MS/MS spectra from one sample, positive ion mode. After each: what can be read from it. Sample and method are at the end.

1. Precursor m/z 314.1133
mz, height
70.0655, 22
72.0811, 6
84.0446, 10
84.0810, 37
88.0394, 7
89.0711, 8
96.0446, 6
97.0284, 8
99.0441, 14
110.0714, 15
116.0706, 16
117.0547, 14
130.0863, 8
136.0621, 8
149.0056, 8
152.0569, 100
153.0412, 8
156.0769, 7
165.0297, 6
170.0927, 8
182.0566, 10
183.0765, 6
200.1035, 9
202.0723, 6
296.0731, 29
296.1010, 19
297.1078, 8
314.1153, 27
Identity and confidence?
Low-mass fragments fit 117.0547 C5H9O3+, 116.0706 C5H10NO2+, 96.0446 C5H6NO+, 89.0711 C3H9N2O+, 88.0394 C3H6NO2+, 84.0810 C5H10N+, 84.0446 C4H6NO+, 72.0811 C4H10N+, 70.0655 C4H8N+. Possible markers: 84.0810 (lysine or pipecolate immonium), 70.0655 (proline immonium). RT 22 s.

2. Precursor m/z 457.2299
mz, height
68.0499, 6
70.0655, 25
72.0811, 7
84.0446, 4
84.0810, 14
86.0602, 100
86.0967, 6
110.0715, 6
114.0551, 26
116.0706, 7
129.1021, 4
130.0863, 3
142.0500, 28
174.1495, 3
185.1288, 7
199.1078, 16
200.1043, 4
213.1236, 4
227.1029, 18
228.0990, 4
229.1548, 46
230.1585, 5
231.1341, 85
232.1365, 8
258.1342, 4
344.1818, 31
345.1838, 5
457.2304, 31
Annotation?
C20H33N4O8+; most likely C20H32N4O8 as [M+H]+. No structure assigned. A better scan would help confirm this. RT 28 s.
Peaks:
  68.0499: C4H6N+
  70.0655: C4H8N+
  72.0811: C4H10N+
  84.0446: C4H6NO+
  84.0810: C5H10N+
  86.0602: C4H8NO+
  86.0967: C5H12N+
  110.0715: C5H8N3+
  114.0551: C5H8NO2+
  116.0706: C5H10NO2+
  142.0500: C6H8NO3+
  185.1288: C9H17N2O2+
  199.1078: C9H15N2O3+
  227.1029: C10H15N2O4+
  229.1548: C11H21N2O3+
  231.1341: C10H19N2O4+
  344.1818: C15H26N3O6+
  457.2304: precursor

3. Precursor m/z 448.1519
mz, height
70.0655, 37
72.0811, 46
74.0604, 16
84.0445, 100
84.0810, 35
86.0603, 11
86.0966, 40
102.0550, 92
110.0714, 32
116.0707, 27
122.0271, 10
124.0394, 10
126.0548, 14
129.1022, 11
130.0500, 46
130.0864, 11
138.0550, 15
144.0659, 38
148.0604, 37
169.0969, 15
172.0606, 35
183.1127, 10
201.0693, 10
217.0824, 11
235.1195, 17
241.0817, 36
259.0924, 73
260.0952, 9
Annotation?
Low-mass fragments fit 144.0659 C6H10NO3+, 130.0500 C5H8NO3+, 116.0707 C5H10NO2+, 102.0550 C4H8NO2+, 86.0966 C5H12N+, 86.0603 C4H8NO+, 84.0810 C5H10N+, 84.0445 C4H6NO+, 74.0604 C3H8NO+, 72.0811 C4H10N+, 70.0655 C4H8N+. Possible markers: 86.0966 (leucine or isoleucine immonium), 84.0810 (lysine or pipecolate immonium), 84.0445 (glutamate or glutamine fragment). RT 29 s.

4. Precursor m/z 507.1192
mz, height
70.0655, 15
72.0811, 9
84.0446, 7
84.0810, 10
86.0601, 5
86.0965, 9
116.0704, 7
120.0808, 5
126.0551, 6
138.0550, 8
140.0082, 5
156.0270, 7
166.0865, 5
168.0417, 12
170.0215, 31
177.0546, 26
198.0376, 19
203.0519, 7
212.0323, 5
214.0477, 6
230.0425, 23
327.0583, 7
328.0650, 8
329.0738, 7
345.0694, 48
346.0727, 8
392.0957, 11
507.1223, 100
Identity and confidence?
Mass differences fit C6H12O6 to 327.0583. Low-mass fragments fit 120.0808 C8H10N+, 116.0704 C5H10NO2+, 86.0965 C5H12N+, 86.0601 C4H8NO+, 84.0810 C5H10N+, 84.0446 C4H6NO+, 72.0811 C4H10N+, 70.0655 C4H8N+. Possible markers: 86.0965 (leucine or isoleucine immonium), 84.0810 (lysine or pipecolate immonium), 70.0655 (proline immonium). RT 32 s.

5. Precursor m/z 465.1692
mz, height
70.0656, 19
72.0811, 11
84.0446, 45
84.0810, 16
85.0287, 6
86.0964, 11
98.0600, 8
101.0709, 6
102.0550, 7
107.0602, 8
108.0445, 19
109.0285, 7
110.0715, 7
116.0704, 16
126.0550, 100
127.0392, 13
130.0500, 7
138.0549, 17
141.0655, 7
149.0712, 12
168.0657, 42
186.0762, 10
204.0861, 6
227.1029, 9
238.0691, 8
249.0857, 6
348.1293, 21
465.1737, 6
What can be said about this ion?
C17H26N6NaO8+; most likely C17H26N6O8 as [M+Na]+. No structure assigned. This ion alone may not settle the call. RT 35 s.
Peaks:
  70.0656: C4H8N+
  72.0811: C4H10N+
  84.0446: C4H6NO+
  84.0810: C5H10N+
  85.0287: C4H5O2+
  86.0964: C5H12N+
  98.0600: C5H8NO+
  101.0709: C4H9N2O+
  102.0550: C4H8NO2+
  107.0602: C6H7N2+
  108.0445: C6H6NO+
  109.0285: C6H5O2+
  110.0715: C5H8N3+
  116.0704: C5H10NO2+
  126.0550: C6H8NO2+
  127.0392: C6H7O3+
  130.0500: C5H8NO3+
  138.0549: C7H8NO2+
  141.0655: C6H9N2O2+
  149.0712: C8H9N2O+
  168.0657: C8H10NO3+
  186.0762: C8H12NO4+
  465.1737: precursor

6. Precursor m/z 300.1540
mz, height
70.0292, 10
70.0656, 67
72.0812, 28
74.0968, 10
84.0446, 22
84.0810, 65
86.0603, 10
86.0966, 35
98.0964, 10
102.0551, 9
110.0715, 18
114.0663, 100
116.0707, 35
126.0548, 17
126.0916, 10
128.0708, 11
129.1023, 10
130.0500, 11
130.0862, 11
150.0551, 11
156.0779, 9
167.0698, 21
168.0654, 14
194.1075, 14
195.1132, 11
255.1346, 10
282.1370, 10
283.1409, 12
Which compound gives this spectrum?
Best ion formula, uncertain: C13H22N3O5+. This ion alone may not settle the call. RT 36 s.
Peaks:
  70.0292: C3H4NO+
  70.0656: C4H8N+
  72.0812: C4H10N+
  74.0968: C4H12N+
  84.0446: C4H6NO+
  84.0810: C5H10N+
  86.0603: C4H8NO+
  86.0966: C5H12N+
  98.0964: C6H12N+
  102.0551: C4H8NO2+
  110.0715: C5H8N3+
  114.0663: C4H8N3O+
  116.0707: C5H10NO2+
  126.0548: C6H8NO2+
  126.0916: C7H12NO+
  128.0708: C6H10NO2+
  129.1023: C6H13N2O+
  130.0500: C5H8NO3+
  130.0862: C6H12NO2+
  150.0551: C8H8NO2+
  167.0698: C9H11O3+
  168.0654: C8H10NO3+
  195.1132: C10H15N2O2+
  255.1346: C12H19N2O4+ (CH3NO lost)

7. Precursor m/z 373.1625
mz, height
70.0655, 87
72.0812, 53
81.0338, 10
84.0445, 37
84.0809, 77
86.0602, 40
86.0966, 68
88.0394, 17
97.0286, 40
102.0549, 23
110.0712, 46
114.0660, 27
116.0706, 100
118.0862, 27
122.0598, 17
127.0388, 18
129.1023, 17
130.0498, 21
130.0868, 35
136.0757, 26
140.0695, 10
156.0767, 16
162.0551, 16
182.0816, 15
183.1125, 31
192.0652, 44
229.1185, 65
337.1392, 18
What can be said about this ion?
Low-mass fragments fit 130.0868 C6H12NO2+, 130.0498 C5H8NO3+, 118.0862 C5H12NO2+, 116.0706 C5H10NO2+, 114.0660 C4H8N3O+, 102.0549 C4H8NO2+, 97.0286 C5H5O2+, 88.0394 C3H6NO2+, 86.0966 C5H12N+, 86.0602 C4H8NO+, 84.0809 C5H10N+, 84.0445 C4H6NO+, 81.0338 C5H5O+, 72.0812 C4H10N+, 70.0655 C4H8N+. Possible markers: 86.0966 (leucine or isoleucine immonium), 84.0809 (lysine or pipecolate immonium), 84.0445 (glutamate or glutamine fragment). Tentative formulas, best first: C17H21N6O4+ 0.28. RT 39 s.

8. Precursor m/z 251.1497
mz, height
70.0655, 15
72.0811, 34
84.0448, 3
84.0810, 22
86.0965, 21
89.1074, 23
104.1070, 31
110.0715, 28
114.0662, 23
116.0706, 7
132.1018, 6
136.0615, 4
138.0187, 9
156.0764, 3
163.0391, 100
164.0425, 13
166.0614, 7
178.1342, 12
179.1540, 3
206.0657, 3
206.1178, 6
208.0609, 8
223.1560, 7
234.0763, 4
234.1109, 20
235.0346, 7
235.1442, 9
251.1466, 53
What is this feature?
Low-mass fragments fit 116.0706 C5H10NO2+, 104.1070 C5H14NO+, 89.1074 C4H13N2+, 86.0965 C5H12N+, 84.0810 C5H10N+, 72.0811 C4H10N+, 70.0655 C4H8N+. Possible markers: 104.1070 (choline), 86.0965 (leucine or isoleucine immonium), 84.0810 (lysine or pipecolate immonium). RT 43 s.

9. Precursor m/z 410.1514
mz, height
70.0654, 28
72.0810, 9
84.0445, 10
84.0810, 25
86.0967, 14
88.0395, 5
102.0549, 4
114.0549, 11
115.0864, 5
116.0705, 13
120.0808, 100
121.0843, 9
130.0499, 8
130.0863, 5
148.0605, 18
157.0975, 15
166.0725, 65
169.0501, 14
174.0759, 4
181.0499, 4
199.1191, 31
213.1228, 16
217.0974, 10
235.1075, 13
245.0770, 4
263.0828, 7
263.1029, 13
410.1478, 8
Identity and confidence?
Low-mass fragments fit 130.0499 C5H8NO3+, 120.0808 C8H10N+, 116.0705 C5H10NO2+, 114.0549 C5H8NO2+, 86.0967 C5H12N+, 84.0810 C5H10N+, 84.0445 C4H6NO+, 72.0810 C4H10N+, 70.0654 C4H8N+. Possible markers: 120.0808 (phenylalanine immonium), 84.0810 (lysine or pipecolate immonium), 70.0654 (proline immonium). RT 48 s.

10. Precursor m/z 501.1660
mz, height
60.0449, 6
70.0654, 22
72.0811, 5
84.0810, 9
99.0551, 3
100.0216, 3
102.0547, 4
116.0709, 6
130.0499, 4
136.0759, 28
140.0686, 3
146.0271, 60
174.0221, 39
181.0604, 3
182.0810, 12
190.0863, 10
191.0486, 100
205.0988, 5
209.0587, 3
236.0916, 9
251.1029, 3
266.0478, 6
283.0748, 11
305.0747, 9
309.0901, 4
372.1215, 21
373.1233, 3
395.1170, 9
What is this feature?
Low-mass fragments fit 136.0759 C8H10NO+, 116.0709 C5H10NO2+, 84.0810 C5H10N+, 70.0654 C4H8N+, 60.0449 C2H6NO+. Possible markers: 136.0759 (tyrosine immonium), 70.0654 (proline immonium). Tentative formulas, best first: C18H34N2O10PS+ 0.11. RT 48 s.

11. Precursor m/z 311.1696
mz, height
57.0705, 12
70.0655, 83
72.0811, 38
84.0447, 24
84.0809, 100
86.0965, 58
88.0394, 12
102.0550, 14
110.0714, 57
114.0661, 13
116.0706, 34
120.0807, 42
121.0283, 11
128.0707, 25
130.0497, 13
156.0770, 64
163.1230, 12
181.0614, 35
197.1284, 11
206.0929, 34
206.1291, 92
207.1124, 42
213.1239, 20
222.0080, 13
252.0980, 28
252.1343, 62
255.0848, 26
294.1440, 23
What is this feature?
Mass differences fit NH3 to 294.1440. Tentative formulas, best first: C14H23N4O4+ 0.63. Top candidate: [M+H]+ of C14H22N4O4. Under C14H23N4O4+: assigned ions: 294.1440 C14H20N3O4+, 252.1343 C12H18N3O3+, 252.0980 C11H14N3O4+, 213.1239 C10H17N2O3+, 207.1124 C11H15N2O2+, 206.1291 C11H16N3O+, 206.0929 C10H12N3O2+, 197.1284 C10H17N2O2+, 181.0614 C8H9N2O3+, 163.1230 C10H15N2+, 156.0770 C6H10N3O2+, 130.0497 C5H8NO3+, 128.0707 C6H10NO2+, 121.0283 C7H5O2+, 120.0807 C8H10N+, 116.0706 C5H10NO2+, 114.0661 C4H8N3O+, 110.0714 C5H8N3+, 102.0550 C4H8NO2+, 88.0394 C3H6NO2+, 86.0965 C5H12N+, 84.0809 C5H10N+, 84.0447 C4H6NO+, 72.0811 C4H10N+, 70.0655 C4H8N+, 57.0705 C4H9+. RT 49 s.

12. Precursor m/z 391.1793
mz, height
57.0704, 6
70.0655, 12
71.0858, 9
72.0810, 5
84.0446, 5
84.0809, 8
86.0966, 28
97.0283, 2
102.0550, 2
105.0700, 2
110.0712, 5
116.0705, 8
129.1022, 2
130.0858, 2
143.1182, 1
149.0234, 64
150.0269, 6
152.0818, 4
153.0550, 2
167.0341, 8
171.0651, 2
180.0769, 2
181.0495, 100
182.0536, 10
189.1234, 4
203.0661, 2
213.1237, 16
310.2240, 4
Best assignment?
Low-mass fragments fit 116.0705 C5H10NO2+, 86.0966 C5H12N+, 84.0809 C5H10N+, 72.0810 C4H10N+, 71.0858 C5H11+, 70.0655 C4H8N+, 57.0704 C4H9+. Possible markers: 86.0966 (leucine or isoleucine immonium). RT 49 s.

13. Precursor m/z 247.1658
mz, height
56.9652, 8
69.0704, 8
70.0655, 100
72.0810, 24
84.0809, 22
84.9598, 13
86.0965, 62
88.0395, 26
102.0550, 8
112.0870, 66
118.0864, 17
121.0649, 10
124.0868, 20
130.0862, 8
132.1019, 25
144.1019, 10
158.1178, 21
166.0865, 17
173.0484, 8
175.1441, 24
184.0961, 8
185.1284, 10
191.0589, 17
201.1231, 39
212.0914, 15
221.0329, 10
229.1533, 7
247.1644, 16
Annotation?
Best ion formula, uncertain: C11H23N2O4+. Class: Carboxylic acids and derivatives. RT 53 s.
Peaks:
  69.0704: C5H9+
  70.0655: C4H8N+
  72.0810: C4H10N+
  84.0809: C5H10N+
  86.0965: C5H12N+
  88.0395: C3H6NO2+
  102.0550: C4H8NO2+
  118.0864: C5H12NO2+
  121.0649: C8H9O+
  130.0862: C6H12NO2+
  132.1019: C6H14NO2+
  144.1019: C7H14NO2+
  158.1178: C8H16NO2+ (C3H7NO2 lost)
  166.0865: C9H12NO2+ (C2H11NO2 lost)
  175.1441: C8H19N2O2+ (C3H4O2 lost)
  184.0961: C9H14NO3+ (C2H9NO lost)
  185.1284: C9H17N2O2+ (C2H6O2 lost)
  201.1231: C9H17N2O3+ (C2H6O lost)
  247.1644: precursor

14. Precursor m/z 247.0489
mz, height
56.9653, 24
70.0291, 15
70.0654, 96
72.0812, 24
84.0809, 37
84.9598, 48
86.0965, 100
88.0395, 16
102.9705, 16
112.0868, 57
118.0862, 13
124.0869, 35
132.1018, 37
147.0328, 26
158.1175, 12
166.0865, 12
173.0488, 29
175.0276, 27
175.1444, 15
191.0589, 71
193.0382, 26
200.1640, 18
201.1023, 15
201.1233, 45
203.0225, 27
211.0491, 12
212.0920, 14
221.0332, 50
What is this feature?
Mass differences fit C2H2O3 to 173.0488. Low-mass fragments fit 124.0869 C6H10N3+, 112.0868 C5H10N3+, 88.0395 C3H6NO2+, 84.0809 C5H10N+, 72.0812 C4H10N+, 70.0654 C4H8N+, 70.0291 C3H4NO+. Possible markers: 84.0809 (lysine or pipecolate immonium), 70.0654 (proline immonium). RT 55 s.

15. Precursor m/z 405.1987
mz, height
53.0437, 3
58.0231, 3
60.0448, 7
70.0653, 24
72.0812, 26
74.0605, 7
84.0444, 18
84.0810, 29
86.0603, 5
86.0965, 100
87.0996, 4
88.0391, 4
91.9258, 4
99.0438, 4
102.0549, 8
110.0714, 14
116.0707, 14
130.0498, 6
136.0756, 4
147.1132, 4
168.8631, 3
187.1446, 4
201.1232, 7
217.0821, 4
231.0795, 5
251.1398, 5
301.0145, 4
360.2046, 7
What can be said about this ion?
C16H29N4O8+; most likely C16H28N4O8 as [M+H]+. No structure assigned. RT 57 s.
Peaks:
  60.0448: C2H6NO+
  70.0653: C4H8N+
  72.0812: C4H10N+
  74.0605: C3H8NO+
  84.0444: C4H6NO+
  84.0810: C5H10N+
  86.0603: C4H8NO+
  86.0965: C5H12N+
  88.0391: C3H6NO2+
  99.0438: C5H7O2+
  102.0549: C4H8NO2+
  110.0714: C5H8N3+
  116.0707: C5H10NO2+
  130.0498: C5H8NO3+
  136.0756: C8H10NO+
  147.1132: C6H15N2O2+
  201.1232: C9H17N2O3+
  217.0821: C8H13N2O5+
  251.1398: C13H19N2O3+

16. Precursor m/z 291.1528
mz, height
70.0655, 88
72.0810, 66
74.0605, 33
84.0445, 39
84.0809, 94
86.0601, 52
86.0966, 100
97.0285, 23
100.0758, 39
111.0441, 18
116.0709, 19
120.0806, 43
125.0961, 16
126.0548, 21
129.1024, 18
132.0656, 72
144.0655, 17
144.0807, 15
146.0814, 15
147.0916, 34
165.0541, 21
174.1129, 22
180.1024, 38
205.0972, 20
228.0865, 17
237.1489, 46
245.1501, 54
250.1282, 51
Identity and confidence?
Low-mass fragments fit 147.0916 C9H11N2+, 144.0807 C10H10N+, 120.0806 C8H10N+, 86.0966 C5H12N+, 86.0601 C4H8NO+, 84.0809 C5H10N+, 84.0445 C4H6NO+, 74.0605 C3H8NO+, 72.0810 C4H10N+, 70.0655 C4H8N+. Possible markers: 120.0806 (phenylalanine immonium), 86.0966 (leucine or isoleucine immonium), 84.0809 (lysine or pipecolate immonium). RT 61 s.

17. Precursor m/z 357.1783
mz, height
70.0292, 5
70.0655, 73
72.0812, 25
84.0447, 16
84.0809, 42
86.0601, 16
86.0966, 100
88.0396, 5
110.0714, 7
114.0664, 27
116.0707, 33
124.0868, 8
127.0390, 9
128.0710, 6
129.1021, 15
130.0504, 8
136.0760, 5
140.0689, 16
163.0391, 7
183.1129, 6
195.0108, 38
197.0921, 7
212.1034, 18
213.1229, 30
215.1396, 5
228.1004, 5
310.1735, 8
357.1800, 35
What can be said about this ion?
Best ion formula, uncertain: C15H25N4O6+. This ion alone may not settle the call. RT 61 s.
Peaks:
  70.0292: C3H4NO+
  70.0655: C4H8N+
  72.0812: C4H10N+
  84.0447: C4H6NO+
  84.0809: C5H10N+
  86.0601: C4H8NO+
  86.0966: C5H12N+
  88.0396: C3H6NO2+
  110.0714: C5H8N3+
  114.0664: C4H8N3O+
  116.0707: C5H10NO2+
  124.0868: C6H10N3+
  127.0390: C6H7O3+
  128.0710: C6H10NO2+
  129.1021: C6H13N2O+
  130.0504: C5H8NO3+
  136.0760: C8H10NO+
  140.0689: C5H8N4O+•
  163.0391: C9H7O3+
  183.1129: C9H15N2O2+
  197.0921: C9H13N2O3+
  212.1034: C9H14N3O3+
  213.1229: C10H17N2O3+
  215.1396: C10H19N2O3+
  357.1800: precursor

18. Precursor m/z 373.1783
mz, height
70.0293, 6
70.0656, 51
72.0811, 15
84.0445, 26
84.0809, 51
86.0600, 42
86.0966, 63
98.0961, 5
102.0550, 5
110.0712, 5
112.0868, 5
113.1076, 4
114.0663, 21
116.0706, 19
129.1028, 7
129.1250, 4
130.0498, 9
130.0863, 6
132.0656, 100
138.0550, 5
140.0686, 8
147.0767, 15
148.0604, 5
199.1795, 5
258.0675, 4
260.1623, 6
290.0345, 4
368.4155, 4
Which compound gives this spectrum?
Low-mass fragments fit 132.0656 C5H10NO3+, 130.0498 C5H8NO3+, 129.1028 C6H13N2O+, 116.0706 C5H10NO2+, 110.0712 C5H8N3+, 102.0550 C4H8NO2+, 86.0966 C5H12N+, 86.0600 C4H8NO+, 84.0809 C5H10N+, 84.0445 C4H6NO+, 72.0811 C4H10N+, 70.0656 C4H8N+, 70.0293 C3H4NO+. Possible markers: 86.0966 (leucine or isoleucine immonium), 84.0809 (lysine or pipecolate immonium), 84.0445 (glutamate or glutamine fragment). RT 62 s.

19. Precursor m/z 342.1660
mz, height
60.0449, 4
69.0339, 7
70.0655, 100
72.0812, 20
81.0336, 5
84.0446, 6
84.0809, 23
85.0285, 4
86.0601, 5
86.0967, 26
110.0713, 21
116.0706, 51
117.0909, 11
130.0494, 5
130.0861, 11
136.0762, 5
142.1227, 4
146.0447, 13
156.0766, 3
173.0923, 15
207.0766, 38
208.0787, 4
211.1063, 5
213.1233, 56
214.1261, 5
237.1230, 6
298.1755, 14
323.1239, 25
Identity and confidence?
Best ion formula, uncertain: C15H24N3O6+. This ion alone may not settle the call. RT 63 s.
Peaks:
  60.0449: C2H6NO+
  69.0339: C4H5O+
  70.0655: C4H8N+
  72.0812: C4H10N+
  81.0336: C5H5O+
  84.0446: C4H6NO+
  84.0809: C5H10N+
  86.0601: C4H8NO+
  86.0967: C5H12N+
  110.0713: C5H8N3+
  116.0706: C5H10NO2+
  117.0909: C6H13O2+
  130.0494: C5H8NO3+
  130.0861: C6H12NO2+
  136.0762: C8H10NO+
  146.0447: C5H8NO4+
  173.0923: C7H13N2O3+
  207.0766: C10H11N2O3+
  213.1233: C10H17N2O3+
  237.1230: C12H17N2O3+
  298.1755: C14H24N3O4+ (CO2 lost)

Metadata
Source: Mus musculus
Instrument: Q Exactive
Study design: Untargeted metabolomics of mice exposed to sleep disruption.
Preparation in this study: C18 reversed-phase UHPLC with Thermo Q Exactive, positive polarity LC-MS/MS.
Run details: treatment: sleep disruption (group not specified); strain: C57BL/6N; method: C18 reversed-phase UHPLC, positive mode, Q Exactive
Dataset: ONR MouseStudy
MassIVE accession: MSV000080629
